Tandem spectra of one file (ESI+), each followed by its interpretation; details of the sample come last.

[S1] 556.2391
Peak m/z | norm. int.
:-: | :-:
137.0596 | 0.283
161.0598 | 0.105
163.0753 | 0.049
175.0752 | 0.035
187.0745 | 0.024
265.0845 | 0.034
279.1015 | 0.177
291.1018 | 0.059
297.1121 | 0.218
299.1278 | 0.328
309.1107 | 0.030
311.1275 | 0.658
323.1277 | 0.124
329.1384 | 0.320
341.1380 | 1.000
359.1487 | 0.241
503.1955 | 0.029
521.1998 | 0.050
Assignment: The ion is C26H38NO12+. Some main peaks are unassigned, so the spectrum may be mixed. tR 3.6 min.

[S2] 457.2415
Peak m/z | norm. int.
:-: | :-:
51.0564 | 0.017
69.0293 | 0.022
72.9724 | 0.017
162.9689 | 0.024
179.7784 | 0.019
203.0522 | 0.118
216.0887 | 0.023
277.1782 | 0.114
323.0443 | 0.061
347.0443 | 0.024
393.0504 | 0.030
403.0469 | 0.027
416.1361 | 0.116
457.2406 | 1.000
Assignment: The ion is C21H38NaO9+. This scan alone may not settle the call. tR 4.2 min.

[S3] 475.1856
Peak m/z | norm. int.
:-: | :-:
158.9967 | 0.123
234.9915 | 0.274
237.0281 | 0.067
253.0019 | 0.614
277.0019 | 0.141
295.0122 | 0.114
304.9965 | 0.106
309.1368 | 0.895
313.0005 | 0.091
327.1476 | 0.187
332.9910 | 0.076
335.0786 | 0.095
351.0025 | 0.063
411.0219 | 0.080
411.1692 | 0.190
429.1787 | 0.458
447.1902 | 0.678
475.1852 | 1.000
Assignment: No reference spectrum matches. Formula: undetermined. Mass differences fit CO to 447.1902, CH2O2 + H2O to 411.1692. tR 3.8 min.

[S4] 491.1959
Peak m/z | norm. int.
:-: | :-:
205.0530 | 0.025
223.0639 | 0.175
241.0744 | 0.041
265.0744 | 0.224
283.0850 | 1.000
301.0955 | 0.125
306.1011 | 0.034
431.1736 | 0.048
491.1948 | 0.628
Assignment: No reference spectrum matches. Ranked ion formulas (unconfirmed): C23H31N4O6S+ (100% of fragment height). tR 4.4 min.

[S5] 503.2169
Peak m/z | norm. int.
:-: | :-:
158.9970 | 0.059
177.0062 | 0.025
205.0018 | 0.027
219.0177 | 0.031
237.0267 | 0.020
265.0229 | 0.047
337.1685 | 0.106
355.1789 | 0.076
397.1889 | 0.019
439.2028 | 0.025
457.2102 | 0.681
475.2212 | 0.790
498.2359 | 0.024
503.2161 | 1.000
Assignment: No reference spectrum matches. Ranked ion formulas (unconfirmed): C21H35N4O8S+ (87% of fragment height). Mass differences fit CO to 475.2212, CH2O2 to 457.2102. tR 4.1 min.

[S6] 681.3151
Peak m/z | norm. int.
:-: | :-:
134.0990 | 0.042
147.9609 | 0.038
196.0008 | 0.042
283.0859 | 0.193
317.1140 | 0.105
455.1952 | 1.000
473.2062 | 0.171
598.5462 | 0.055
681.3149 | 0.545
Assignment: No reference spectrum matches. Ranked ion formulas (unconfirmed): C36H51NaO9P+ (85% of fragment height). tR 4.4 min.

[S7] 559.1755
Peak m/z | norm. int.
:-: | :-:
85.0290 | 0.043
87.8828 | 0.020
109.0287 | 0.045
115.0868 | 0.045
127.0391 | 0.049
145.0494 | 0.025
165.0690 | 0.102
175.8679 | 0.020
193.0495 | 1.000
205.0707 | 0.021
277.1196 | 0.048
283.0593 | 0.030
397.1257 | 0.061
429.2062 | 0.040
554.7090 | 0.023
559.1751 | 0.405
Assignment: Ion formula probably C26H32NaO12+. This scan alone may not settle the call. tR 4.2 min.
Peak assignments: 559.1751 precursor; 397.1257 C20H22NaO7+; 277.1196 C17H18NaO2+; 193.0495 C10H9O4+; 127.0391 C6H7O3+; 109.0287 C6H5O2+; 85.0290 C4H5O2+

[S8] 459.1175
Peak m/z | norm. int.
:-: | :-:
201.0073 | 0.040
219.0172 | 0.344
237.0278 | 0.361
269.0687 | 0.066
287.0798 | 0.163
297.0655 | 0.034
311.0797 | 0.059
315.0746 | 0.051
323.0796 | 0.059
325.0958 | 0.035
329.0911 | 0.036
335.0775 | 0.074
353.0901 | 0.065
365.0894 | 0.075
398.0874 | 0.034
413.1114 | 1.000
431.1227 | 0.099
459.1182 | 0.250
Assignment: Likely metal adduct ion. tR 3.6 min.

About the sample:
Species: Tanacetum parthenium
Instrument: Orbitrap Fusion
Setting: botanical garden, adult live plants
Material: leaf
Data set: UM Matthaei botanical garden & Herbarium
Keywords: Plant peptides
